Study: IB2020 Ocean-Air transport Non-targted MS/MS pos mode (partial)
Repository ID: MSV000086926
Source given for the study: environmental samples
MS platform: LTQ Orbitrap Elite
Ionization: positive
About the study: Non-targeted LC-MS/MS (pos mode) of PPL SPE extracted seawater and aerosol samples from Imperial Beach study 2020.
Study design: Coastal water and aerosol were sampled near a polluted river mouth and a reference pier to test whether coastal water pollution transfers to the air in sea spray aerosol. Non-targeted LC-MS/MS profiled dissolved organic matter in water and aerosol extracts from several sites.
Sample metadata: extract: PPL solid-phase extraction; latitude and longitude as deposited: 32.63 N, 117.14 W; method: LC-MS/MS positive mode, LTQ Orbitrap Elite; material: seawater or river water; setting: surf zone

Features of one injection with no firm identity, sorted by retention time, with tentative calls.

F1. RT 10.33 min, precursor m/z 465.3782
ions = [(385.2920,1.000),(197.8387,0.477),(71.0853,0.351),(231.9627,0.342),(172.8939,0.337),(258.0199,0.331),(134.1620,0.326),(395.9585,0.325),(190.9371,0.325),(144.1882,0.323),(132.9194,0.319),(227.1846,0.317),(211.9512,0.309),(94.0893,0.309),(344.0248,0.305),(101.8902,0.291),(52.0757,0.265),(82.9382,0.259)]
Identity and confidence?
Tentative composition C25H53O7+. This scan alone may not settle the call.

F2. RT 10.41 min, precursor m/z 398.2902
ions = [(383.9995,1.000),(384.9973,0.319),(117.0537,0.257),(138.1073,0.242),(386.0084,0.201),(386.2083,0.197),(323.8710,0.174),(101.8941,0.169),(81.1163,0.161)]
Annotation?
Tentative composition C22H40NO5+.

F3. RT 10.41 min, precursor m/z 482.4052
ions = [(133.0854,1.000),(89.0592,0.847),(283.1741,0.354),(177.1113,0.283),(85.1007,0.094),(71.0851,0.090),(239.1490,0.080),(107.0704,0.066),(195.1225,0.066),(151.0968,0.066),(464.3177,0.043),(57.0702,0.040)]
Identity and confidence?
C25H56NO7+; most likely C25H52O7 as [M+NH4]+. No structure assigned.
Candidates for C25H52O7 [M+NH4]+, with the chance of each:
- CCCCCCCCCCCCCOCCOCCOCCOCCOCCOCCO (0.27)
- CCCCCCCCCCCC(C)OCCOCCOCCOCCOCCOCCO (in silico) (0.08)
- other (0.65)

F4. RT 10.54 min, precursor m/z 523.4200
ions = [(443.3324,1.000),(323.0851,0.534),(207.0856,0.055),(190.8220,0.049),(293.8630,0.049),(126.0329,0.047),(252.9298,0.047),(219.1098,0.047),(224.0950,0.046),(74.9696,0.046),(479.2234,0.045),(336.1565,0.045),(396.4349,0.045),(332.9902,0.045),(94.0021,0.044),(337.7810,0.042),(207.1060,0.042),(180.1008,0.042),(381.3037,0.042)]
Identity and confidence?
Tentative composition C28H59O8+. This scan alone may not settle the call.

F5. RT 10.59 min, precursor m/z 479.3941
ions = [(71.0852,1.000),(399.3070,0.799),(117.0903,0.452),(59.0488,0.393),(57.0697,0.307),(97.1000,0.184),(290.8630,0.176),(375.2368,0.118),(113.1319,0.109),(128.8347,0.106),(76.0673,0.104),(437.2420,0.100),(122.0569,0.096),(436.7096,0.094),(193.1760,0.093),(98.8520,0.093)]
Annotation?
Tentative composition C26H55O7+.
Candidates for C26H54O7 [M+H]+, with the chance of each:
- CCCCCCCCOC(C)COC(C)COC(C)COC(C)COC(C)COC(C)CO (0.26)
- CCCCOCC(C)OCC(C)OCC(C)OCC(C)OCC(C)OCC(C)OCCCC (0.07)
- CCCCC(CC)COCC(CC)OCC(CC)OCC(CC)OCCOCCOCCO (0.06)
- 3,6,9,12,15,18-Hexaoxadotriacontan-1-ol, CCCCCCCCCCCCCCOCCOCCOCCOCCOCCOCCO (0.04)
- CCCCCCCCCCCCCCOOCCOCCOCCOCCOCCOCC (0.04)
- other (0.53)

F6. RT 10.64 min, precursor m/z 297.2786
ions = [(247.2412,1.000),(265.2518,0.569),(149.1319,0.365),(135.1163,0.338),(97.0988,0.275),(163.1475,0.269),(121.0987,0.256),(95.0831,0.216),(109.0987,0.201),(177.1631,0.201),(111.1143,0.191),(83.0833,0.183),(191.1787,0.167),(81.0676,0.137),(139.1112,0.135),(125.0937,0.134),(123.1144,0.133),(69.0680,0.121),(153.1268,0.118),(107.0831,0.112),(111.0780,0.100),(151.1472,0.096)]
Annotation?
Mass differences fit CH4O to 265.2518. The ion is C19H37O2+. This scan alone may not settle the call.

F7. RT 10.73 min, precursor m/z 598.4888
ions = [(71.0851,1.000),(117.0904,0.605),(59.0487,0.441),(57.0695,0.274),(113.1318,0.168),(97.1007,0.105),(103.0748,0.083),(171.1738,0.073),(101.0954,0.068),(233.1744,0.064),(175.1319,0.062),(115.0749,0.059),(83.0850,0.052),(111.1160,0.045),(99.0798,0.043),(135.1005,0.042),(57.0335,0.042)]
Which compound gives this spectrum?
C31H68NO9+; most likely C31H64O9 as [M+NH4]+. No structure assigned.

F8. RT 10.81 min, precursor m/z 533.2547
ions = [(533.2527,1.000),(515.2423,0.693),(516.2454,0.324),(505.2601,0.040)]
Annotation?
Mass differences fit H2O to 515.2423. Tentative composition C33H33N4O3+.

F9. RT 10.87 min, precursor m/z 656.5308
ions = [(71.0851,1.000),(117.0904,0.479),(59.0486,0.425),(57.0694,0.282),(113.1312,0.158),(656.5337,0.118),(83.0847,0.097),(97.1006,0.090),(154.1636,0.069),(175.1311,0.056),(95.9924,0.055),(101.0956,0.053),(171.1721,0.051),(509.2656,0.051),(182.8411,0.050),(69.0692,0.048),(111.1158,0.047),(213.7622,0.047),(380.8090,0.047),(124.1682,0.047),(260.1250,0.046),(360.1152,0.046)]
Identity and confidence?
C34H74NO10+; most likely C34H70O10 as [M+NH4]+. No structure assigned. Likely class: Organooxygen compounds.

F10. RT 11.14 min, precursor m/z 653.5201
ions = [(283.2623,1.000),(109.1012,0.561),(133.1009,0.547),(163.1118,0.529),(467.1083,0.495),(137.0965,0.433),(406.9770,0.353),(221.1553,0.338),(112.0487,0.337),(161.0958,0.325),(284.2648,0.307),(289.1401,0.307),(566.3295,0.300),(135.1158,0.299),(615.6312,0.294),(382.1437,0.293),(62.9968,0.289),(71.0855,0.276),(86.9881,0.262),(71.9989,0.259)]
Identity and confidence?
Tentative composition C35H73O10+. This scan alone may not settle the call.

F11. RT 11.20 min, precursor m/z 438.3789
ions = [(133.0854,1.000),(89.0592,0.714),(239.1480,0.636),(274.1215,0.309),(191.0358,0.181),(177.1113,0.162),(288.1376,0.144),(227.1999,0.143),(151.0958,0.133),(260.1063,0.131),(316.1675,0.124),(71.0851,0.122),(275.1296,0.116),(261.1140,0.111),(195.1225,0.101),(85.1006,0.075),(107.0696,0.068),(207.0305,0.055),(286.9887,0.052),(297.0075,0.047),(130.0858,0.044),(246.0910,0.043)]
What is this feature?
Tentative composition C23H52NO6+.

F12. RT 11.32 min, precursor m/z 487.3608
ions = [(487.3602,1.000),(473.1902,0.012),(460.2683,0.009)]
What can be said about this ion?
The ion is C25H52NaO7+. Another ion of the same compound would help confirm this.

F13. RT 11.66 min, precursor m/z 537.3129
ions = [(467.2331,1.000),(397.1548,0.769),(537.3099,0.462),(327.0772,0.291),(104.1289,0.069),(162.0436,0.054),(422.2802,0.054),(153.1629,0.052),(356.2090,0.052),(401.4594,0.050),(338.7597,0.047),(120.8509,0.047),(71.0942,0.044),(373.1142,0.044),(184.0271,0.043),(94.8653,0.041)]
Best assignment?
Tentative composition C33H46O4P+.
Candidates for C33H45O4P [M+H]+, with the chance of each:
- tris[4-(2-methylbutan-2-yl)phenyl] phosphate, CCC(C)(C)c1ccc(OP(=O)(Oc2ccc(C(C)(C)CC)cc2)Oc2ccc(C(C)(C)CC)cc2)cc1 (0.36)
- tris[2-(2-methylbutan-2-yl)phenyl] phosphate, CCC(C)(C)c1ccccc1OP(=O)(Oc1ccccc1C(C)(C)CC)Oc1ccccc1C(C)(C)CC (0.10)
- tris(2-pentylphenyl) phosphate, CCCCCc1ccccc1OP(=O)(Oc1ccccc1CCCCC)Oc1ccccc1CCCCC (0.04)
- tris(4-pentylphenyl) phosphate, CCCCCc1ccc(OP(=O)(Oc2ccc(CCCCC)cc2)Oc2ccc(CCCCC)cc2)cc1 (0.04)
- other (0.46)

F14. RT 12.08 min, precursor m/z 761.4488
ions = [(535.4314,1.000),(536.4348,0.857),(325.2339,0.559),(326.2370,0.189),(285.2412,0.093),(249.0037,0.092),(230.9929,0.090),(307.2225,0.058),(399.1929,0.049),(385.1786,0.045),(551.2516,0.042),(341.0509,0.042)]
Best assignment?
Tentatively the lipid SQDG 28:0 (C37H70O12S, [M+Na]+).

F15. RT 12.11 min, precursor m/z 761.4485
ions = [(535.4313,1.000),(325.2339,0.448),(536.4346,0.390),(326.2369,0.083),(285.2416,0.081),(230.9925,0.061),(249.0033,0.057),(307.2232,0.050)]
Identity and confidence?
Tentatively the lipid SQDG 28:0 (C37H70O12S, [M+Na]+).

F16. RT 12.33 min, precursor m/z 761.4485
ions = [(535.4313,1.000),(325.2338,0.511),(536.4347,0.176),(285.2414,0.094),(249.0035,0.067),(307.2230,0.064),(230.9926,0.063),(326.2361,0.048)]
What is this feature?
Tentatively the lipid SQDG 28:0 (C37H70O12S, [M+Na]+).

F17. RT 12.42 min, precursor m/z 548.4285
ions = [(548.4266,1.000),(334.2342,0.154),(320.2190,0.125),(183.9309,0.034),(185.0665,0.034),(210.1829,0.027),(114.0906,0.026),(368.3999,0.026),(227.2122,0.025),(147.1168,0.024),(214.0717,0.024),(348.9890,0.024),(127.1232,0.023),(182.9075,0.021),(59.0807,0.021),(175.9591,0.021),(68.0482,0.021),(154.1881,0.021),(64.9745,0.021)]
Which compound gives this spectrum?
C31H59NNaO5+; most likely C31H59NO5 as [M+Na]+. No structure assigned. This scan alone may not settle the call.
Candidates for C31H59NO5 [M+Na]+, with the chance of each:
- 2-(8-tridecanoyloxyhexadecanoylamino)acetic acid, CCCCCCCCCCCCC(=O)OC(CCCCCCCC)CCCCCCC(=O)NCC(=O)O (0.06)
- 2-(8-tetradecanoyloxypentadecanoylamino)acetic acid, CCCCCCCCCCCCCC(=O)OC(CCCCCCC)CCCCCCC(=O)NCC(=O)O (0.03)
- CCCCCCCCCCCCCC(CC(=O)NCC(=O)O)OC(=O)CCCCCCCCCCCC (in silico) (0.03)
- other (0.88)

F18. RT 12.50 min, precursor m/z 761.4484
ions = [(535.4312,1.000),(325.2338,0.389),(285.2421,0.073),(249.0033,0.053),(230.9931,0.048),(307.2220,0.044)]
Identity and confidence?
Tentatively the lipid SQDG 28:0 (C37H70O12S, [M+Na]+).

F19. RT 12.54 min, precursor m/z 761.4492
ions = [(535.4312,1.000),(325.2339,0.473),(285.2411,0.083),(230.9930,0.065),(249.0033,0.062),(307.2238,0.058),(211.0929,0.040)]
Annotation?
Tentatively the lipid SQDG 28:0 (C37H70O12S, [M+Na]+).

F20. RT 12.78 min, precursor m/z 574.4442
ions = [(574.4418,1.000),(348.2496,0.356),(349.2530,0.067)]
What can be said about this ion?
[M+Na]+ of C33H61NO5; a weak lead is CCCCC=CCCCCCCCC(=O)OC(CCCCCCCC)CCCCCCCC(=O)NCC(=O)O or something close to it.
Candidates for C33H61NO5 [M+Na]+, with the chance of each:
- CCCCC=CCCCCCCCC(=O)OC(CCCCCCCC)CCCCCCCC(=O)NCC(=O)O (0.20)
- CC(C)CCCCCCC=CCCC(=O)OC(CCCCCCCCCCCC(C)C)CC(=O)NCC(=O)O (in silico) (0.08)
- other (0.72)

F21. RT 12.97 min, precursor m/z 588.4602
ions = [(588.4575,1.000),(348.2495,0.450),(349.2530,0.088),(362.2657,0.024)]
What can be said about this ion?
C34H63NNaO5+; most likely C34H63NO5 as [M+Na]+. No structure assigned.
Candidates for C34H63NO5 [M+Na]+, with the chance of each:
- CC(C)CCCCCCCC=CCCC(=O)OC(CCCCCCCCCCCC(C)C)CC(=O)NCC(=O)O (0.30)
- CCCCCC=CCCCCCCCC(=O)OC(CCCCCCCC)CCCCCCCC(=O)NCC(=O)O (0.14)
- 2-[9-[(Z)-tetradec-9-enoyl]oxyoctadecanoylamino]acetic acid, CCCCC=CCCCCCCCC(=O)OC(CCCCCCCCC)CCCCCCCC(=O)NCC(=O)O (0.03)
- other (0.53)

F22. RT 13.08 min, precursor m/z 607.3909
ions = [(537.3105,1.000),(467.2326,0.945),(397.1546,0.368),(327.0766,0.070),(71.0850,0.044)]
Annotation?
C38H56O4P+; most likely C38H55O4P as [M+H]+. No structure assigned. Likely class: Organic phosphoric acids and derivatives.
Candidates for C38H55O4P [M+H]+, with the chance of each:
- CCC(C)(C)c1ccc(OP(=O)(Oc2ccccc2)Oc2ccc(C(C)(C)CC)cc2C(C)(C)CC)c(C(C)(C)CC)c1 (in silico) (0.10)
- CCC(C)(C)c1ccc(OP(=O)(Oc2ccc(C(C)(C)CC)cc2)Oc2ccc(C(C)(C)CC)cc2C(C)(C)CC)cc1 (in silico) (0.06)
- other (0.84)
